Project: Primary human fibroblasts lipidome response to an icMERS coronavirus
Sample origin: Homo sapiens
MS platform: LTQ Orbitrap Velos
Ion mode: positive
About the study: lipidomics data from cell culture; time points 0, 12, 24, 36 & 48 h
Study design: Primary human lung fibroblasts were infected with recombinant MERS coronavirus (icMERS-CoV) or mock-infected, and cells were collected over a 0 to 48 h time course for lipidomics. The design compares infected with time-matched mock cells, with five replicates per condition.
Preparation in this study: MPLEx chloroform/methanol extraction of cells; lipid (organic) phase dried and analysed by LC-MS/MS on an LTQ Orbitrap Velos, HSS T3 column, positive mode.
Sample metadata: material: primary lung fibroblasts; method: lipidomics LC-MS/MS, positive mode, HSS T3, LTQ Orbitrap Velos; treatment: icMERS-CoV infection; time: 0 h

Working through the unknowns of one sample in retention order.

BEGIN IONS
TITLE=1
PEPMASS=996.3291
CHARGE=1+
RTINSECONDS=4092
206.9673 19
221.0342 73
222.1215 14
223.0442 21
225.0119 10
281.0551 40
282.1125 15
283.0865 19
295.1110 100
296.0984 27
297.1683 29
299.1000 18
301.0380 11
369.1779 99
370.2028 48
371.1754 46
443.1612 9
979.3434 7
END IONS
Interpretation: Reads as siloxane background ion. A better scan would help confirm this.

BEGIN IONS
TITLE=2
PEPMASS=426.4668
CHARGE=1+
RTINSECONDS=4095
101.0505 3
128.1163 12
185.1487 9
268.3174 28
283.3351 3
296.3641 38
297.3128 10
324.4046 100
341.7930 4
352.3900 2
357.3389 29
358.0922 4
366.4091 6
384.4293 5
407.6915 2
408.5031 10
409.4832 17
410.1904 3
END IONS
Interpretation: The ion is C28H60NO+. A better scan would help confirm this. Some main peaks are unassigned, so the spectrum may be mixed.

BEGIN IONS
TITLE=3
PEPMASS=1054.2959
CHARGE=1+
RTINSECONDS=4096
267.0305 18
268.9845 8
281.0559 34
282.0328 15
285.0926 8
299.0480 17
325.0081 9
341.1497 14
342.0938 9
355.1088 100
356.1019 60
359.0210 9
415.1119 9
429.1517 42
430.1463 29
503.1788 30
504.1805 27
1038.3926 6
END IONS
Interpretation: Reads as siloxane background ion. A better scan would help confirm this.

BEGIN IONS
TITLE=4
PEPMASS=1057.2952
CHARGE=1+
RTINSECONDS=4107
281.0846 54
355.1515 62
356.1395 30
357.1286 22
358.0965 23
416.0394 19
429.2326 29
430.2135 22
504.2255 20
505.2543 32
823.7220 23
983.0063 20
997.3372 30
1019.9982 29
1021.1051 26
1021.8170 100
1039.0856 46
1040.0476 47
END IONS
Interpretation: Reads as siloxane background ion. A better scan would help confirm this.

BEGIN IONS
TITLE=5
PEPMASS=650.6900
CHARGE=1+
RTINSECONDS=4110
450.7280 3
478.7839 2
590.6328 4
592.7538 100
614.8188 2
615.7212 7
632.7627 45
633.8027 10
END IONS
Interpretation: Reads as inorganic or metal-containing ion.

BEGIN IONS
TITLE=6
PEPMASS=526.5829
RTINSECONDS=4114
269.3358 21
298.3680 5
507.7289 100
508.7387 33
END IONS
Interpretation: Reads as inorganic or metal-containing ion.

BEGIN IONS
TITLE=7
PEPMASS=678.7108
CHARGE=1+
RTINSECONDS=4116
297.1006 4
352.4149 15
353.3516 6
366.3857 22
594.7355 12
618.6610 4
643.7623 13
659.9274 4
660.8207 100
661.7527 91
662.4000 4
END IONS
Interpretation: Reads as inorganic or metal-containing ion.

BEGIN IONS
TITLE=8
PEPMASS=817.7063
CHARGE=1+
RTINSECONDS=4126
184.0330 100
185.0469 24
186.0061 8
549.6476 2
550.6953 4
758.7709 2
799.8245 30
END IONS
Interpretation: Best ion formula, uncertain: C47H96N2O6P+. What was isolated is the M+2 isotope of that ion.

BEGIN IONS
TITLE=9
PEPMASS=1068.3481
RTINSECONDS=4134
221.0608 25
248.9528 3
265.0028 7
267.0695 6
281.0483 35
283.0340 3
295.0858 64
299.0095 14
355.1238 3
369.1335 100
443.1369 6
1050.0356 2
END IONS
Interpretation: Reads as siloxane background ion. A better scan would help confirm this.

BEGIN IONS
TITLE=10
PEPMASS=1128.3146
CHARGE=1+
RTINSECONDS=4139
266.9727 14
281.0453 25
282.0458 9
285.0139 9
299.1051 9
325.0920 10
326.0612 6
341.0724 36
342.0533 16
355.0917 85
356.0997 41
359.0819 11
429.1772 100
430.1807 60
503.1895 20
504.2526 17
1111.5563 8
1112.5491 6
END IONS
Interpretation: Reads as siloxane background ion. A better scan would help confirm this.

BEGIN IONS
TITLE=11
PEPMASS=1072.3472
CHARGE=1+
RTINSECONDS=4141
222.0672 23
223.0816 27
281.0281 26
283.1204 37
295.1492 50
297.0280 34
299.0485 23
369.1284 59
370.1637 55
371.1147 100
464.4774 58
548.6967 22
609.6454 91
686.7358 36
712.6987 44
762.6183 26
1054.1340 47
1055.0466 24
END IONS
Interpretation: Reads as siloxane background ion. A better scan would help confirm this.

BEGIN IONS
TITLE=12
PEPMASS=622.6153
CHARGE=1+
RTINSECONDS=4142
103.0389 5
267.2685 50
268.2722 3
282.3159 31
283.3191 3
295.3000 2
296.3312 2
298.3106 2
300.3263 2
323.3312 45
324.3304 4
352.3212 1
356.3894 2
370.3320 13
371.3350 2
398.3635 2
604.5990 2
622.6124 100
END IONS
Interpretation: Tentatively the lipid Cer 40:1;O2 (C40H79NO3, [M+H]+). A better scan would help confirm this.
Fragment ions: m/z 622.6124 C40H80NO3+ precursor | m/z 370.3320 C22H44NO3+ | m/z 323.3312 C22H43O+ | m/z 300.3263 C19H42NO+ | m/z 295.3000 C20H39O+ | m/z 282.3159 C19H40N+ | m/z 267.2685 C18H35O+ | m/z 103.0389 C4H7O3+

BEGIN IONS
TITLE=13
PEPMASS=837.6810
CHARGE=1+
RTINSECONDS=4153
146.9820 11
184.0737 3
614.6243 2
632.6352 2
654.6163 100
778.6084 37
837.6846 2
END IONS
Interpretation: Probably SM 42:1;O2, C47H95N2O6P, as [M+Na]+.
Fragment ions: m/z 837.6846 C47H95N2NaO6P+ precursor | m/z 778.6084 C44H86NNaO6P+ | m/z 146.9820 C2H5NaO4P+

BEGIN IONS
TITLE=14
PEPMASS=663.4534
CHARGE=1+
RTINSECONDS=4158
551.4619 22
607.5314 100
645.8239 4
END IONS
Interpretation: The ion is C42H64O4P+. A better scan would help confirm this. Some main peaks are unassigned, so the spectrum may be mixed.

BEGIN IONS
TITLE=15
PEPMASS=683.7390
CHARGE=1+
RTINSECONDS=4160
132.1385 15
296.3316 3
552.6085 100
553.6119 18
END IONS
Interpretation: Reads as inorganic or metal-containing ion.

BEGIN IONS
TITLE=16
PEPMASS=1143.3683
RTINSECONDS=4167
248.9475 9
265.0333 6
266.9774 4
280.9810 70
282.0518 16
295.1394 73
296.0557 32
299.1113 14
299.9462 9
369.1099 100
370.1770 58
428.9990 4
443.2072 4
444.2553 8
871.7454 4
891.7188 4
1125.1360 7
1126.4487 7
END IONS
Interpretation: Reads as siloxane background ion. A better scan would help confirm this.

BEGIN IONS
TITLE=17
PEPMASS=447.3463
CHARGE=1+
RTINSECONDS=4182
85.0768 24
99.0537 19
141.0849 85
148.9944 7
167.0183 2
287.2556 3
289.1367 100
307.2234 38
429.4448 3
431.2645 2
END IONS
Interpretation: Best ion formula, uncertain: C28H47O4+. A better scan would help confirm this. Some main peaks are unassigned, so the spectrum may be mixed.

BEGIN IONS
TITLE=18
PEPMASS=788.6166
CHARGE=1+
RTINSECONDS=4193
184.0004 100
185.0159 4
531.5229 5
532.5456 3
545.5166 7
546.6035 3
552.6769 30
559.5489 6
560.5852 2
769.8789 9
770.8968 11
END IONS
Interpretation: Likely formula C44H86NO8P ([M+H]+, ion C44H87NO8P+). Likely class: Glycerophospholipids.
Fragment ions: m/z 184.0004 C3H7NO6P+

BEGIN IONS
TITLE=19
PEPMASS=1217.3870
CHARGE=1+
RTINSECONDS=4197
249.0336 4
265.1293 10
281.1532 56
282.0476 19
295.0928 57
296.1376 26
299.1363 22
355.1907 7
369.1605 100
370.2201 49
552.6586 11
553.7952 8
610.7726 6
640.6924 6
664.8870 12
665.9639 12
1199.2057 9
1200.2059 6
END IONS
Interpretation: Reads as siloxane background ion. A better scan would help confirm this.

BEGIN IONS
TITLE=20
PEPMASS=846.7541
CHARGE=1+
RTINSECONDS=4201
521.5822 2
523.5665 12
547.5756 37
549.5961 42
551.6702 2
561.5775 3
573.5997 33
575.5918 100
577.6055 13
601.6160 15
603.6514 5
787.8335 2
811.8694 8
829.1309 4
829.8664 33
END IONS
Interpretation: Best ion formula, uncertain: C53H100NO6+.

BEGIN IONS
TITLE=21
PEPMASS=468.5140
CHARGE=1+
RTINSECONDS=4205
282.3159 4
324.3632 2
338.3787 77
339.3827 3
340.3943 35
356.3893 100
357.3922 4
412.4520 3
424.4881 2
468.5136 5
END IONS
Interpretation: Best ion formula, uncertain: C31H66NO+.
Fragment ions: m/z 468.5136 C31H66NO+ precursor | m/z 356.3893 C23H50NO+ | m/z 340.3943 C23H50N+ | m/z 338.3787 C23H48N+

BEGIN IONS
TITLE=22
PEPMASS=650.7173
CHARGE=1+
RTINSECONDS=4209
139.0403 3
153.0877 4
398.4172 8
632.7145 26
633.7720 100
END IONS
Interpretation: Reads as inorganic or metal-containing ion. A better scan would help confirm this.

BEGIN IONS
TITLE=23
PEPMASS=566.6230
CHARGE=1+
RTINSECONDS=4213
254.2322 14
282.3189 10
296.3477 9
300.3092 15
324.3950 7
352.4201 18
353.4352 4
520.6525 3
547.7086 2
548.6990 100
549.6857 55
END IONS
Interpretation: The ion is C38H80NO+. A better scan would help confirm this.

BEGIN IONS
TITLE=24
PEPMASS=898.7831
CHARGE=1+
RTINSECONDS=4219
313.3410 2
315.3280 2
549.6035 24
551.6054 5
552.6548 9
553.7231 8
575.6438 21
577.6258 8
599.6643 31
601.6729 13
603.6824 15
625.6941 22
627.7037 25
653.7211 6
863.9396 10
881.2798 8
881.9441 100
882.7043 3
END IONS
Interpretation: Best ion formula, uncertain: C57H104NO6+. A better scan would help confirm this.

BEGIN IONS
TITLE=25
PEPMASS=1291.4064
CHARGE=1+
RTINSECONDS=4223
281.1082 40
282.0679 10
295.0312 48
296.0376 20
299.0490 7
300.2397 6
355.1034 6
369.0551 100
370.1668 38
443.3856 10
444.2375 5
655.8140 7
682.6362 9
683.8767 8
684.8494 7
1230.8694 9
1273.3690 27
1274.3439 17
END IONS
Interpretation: Reads as siloxane background ion. A better scan would help confirm this.
